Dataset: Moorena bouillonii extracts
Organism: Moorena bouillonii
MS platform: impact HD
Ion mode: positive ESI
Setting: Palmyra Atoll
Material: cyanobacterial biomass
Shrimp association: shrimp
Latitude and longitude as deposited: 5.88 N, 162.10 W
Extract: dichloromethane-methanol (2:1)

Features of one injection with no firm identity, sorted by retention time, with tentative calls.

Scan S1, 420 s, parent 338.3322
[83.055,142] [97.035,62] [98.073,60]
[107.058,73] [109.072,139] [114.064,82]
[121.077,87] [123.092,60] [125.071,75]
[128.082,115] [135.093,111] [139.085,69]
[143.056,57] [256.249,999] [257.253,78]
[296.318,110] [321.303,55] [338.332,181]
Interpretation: By mass alone: 128.082 C5H10N3O+, 125.071 C6H9N2O+, 123.092 C7H11N2+.

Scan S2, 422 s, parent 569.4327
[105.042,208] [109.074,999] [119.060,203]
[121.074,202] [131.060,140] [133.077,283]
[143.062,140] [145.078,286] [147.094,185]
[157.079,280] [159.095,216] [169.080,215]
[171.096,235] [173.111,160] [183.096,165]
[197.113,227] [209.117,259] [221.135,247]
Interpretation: By mass alone: 133.077 C8H9N2+, 131.060 C8H7N2+, 119.060 C7H7N2+.

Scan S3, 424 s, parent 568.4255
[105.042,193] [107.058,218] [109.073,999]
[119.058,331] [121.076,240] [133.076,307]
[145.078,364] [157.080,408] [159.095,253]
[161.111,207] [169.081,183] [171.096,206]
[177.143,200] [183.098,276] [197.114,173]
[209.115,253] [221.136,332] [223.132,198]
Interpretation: By mass alone: 133.076 C8H9N2+, 121.076 C7H9N2+.
